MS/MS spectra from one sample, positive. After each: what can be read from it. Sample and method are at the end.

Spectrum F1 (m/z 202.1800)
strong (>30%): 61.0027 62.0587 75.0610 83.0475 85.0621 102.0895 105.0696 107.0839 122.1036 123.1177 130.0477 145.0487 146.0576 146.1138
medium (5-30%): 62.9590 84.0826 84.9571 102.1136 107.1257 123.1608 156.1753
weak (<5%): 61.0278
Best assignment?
Mass differences fit CH2O2 to 156.1753. Fragment formulas: 156.1753 C10H22N+, 123.1177 C9H15+, 105.0696 C8H9+. Likely formula C11H23NO2 ([M+H]+, ion C11H24NO2+). Some main peaks are unassigned, so the spectrum may be mixed. Eluted at 11.3 min.

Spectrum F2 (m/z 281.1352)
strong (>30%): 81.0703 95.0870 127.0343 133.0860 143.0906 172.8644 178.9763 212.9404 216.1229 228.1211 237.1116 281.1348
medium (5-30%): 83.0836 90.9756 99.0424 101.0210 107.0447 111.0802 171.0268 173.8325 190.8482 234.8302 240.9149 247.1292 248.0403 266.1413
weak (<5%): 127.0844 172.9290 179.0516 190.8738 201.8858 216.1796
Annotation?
Fragments with one fitting formula: 133.0860 C6H13O3+, 81.0703 C6H9+. Eluted at 11.3 min.

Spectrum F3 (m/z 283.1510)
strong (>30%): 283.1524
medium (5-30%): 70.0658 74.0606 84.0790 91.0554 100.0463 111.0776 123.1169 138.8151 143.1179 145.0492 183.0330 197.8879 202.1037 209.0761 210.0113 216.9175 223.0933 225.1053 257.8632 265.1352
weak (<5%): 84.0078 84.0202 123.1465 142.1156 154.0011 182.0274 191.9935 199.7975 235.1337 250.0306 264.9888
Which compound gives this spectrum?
Fragments with one fitting formula: 143.1179 C7H15N2O+, 123.1169 C9H15+, 74.0606 C3H8NO+, 70.0658 C4H8N+. Eluted at 11.4 min.

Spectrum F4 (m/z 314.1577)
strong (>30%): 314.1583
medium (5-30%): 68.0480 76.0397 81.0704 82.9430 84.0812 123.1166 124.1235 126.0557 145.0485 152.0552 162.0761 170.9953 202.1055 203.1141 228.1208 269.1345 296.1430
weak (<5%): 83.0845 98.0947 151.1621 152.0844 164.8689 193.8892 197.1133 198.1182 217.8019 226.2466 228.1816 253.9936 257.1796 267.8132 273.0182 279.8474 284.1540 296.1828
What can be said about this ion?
Fragments with one fitting formula: 123.1166 C9H15+, 84.0812 C5H10N+, 81.0704 C6H9+, 76.0397 C2H6NO2+. Eluted at 11.4 min.

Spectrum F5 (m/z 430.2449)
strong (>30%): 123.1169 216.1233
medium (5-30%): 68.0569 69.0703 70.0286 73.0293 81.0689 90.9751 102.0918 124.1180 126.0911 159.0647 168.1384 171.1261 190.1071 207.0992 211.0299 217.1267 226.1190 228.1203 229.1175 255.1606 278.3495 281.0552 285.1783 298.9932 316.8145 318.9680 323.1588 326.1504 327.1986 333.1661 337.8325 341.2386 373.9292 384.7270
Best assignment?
Tentatively COC(=O)CCC(=O)OCCN1C(C)(C)CC(OC(=O)CCC(=O)OC)CC1(C)C (C21H35NO8, [M+H]+). This scan alone may not settle the call. Eluted at 11.4 min.
Possible structures for C21H35NO8 [M+H]+ (probability): COC(=O)CCC(=O)OCCN1C(C)(C)CC(OC(=O)CCC(=O)OC)CC1(C)C: 0.52; none of these: 0.48

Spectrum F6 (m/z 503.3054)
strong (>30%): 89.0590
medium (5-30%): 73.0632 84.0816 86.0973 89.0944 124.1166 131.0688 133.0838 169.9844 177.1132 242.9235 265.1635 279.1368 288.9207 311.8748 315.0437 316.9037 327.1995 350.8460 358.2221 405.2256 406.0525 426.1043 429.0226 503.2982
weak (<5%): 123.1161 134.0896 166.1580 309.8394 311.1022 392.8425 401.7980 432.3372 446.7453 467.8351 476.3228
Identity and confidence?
Fragments with one fitting formula: 89.0590 C4H9O2+, 84.0816 C5H10N+. Eluted at 11.4 min.

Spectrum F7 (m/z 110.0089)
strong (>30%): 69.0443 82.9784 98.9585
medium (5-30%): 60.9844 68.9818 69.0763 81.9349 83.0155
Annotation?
Likely inorganic or metal-containing ion. Eluted at 11.5 min.

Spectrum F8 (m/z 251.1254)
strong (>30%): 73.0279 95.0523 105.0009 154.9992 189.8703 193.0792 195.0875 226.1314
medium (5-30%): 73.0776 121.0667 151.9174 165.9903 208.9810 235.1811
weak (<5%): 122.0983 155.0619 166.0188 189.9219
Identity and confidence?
Ion formula probably C12H20NaO4+. This scan alone may not settle the call. Some main peaks are unassigned, so the spectrum may be mixed. Eluted at 11.5 min.

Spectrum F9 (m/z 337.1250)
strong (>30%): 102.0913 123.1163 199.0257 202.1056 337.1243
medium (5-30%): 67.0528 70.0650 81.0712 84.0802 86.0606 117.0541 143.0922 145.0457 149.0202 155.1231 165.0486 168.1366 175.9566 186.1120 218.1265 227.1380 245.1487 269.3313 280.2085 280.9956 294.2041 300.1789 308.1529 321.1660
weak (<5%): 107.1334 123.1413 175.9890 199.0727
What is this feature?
Fragments with one fitting formula: 143.0922 C5H11N4O+, 123.1163 C9H15+, 117.0541 C5H9O3+, 102.0913 C5H12NO+, 86.0606 C4H8NO+, 84.0802 C5H10N+, 70.0650 C4H8N+. Ranked ion formulas (unconfirmed): C13H17N6O5+ (score 0.12, explains 65%). Eluted at 11.5 min.

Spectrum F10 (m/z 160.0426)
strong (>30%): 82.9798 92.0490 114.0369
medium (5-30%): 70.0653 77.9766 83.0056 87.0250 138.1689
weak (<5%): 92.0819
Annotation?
Mass differences fit CH2O2 to 114.0369. Assigned ions: 114.0369 C5H8NS+, 92.0490 C6H6N+, 70.0653 C4H8N+. Likely formula C6H9NO2S ([M+H]+, ion C6H10NO2S+). Eluted at 11.5 min.
Possible structures for C6H9NO2S [M+H]+ (probability): 5,5-dimethyl-4H-1,3-thiazole-4-carboxylic acid, CC1(C)SC=NC1C(=O)O: 0.34; none of these: 0.66

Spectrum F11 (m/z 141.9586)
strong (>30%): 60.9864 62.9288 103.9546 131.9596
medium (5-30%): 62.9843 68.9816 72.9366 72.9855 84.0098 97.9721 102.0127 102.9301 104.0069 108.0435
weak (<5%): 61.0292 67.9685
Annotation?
Likely inorganic or metal-containing ion. Eluted at 11.5 min.

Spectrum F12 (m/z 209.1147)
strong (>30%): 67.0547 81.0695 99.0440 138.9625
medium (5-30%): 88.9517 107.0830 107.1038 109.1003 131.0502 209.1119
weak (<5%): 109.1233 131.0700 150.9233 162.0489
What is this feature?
Assigned ions: 109.1003 C8H13+, 99.0440 C5H7O2+, 81.0695 C6H9+, 67.0547 C5H7+. Ion formula probably C10H18NaO3+. Eluted at 11.5 min.

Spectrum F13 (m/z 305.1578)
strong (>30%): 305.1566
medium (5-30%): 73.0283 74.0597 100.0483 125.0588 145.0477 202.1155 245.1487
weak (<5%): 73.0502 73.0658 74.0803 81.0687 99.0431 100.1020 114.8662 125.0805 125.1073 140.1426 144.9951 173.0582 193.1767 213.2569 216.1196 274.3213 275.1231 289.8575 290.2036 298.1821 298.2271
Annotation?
Fragments with one fitting formula: 140.1426 C9H18N+, 74.0597 C3H8NO+, 73.0283 C3H5O2+. Eluted at 11.6 min.

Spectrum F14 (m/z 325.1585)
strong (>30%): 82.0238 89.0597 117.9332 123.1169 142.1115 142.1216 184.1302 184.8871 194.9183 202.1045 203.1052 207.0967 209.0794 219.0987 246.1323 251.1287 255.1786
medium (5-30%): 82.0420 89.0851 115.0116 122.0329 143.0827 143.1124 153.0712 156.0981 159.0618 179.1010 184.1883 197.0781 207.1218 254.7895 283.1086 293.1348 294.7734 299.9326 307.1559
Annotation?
Mass differences fit C6H10O4 to 179.1010. Fragments with one fitting formula: 123.1169 C9H15+, 89.0597 C4H9O2+. Eluted at 11.6 min.

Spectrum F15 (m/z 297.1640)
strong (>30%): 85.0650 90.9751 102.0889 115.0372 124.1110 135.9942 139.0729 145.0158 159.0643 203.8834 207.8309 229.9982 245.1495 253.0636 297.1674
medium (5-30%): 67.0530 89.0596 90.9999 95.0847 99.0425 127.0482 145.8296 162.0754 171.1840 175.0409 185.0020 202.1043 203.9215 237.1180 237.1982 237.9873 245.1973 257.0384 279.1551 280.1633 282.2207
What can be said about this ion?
Fragments with one fitting formula: 95.0847 C7H11+, 89.0596 C4H9O2+, 85.0650 C5H9O+. Eluted at 11.6 min.

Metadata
Organism or sample type: Homo sapiens
MS platform: 6540 Q-TOF LC/MS
Study design: Human MAIT cells from healthy donors were stimulated for 16 h with cytokines (IL-12/IL-18), anti-CD3/CD28 antibodies or both, and compared with unstimulated cells. The study asks how TCR-dependent and TCR-independent stimulation change the intracellular metabolome.
Preparation in this study: Intracellular metabolites extracted with cold acetonitrile/water and methanol:ACN:water; HSS T3 C18 reversed-phase UPLC, Agilent 6540 Q-TOF, positive mode, data-dependent MS/MS.
Material: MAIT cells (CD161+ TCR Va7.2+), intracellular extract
Time: 16 h
Treatment: IL-12/IL-18 cytokines
Project: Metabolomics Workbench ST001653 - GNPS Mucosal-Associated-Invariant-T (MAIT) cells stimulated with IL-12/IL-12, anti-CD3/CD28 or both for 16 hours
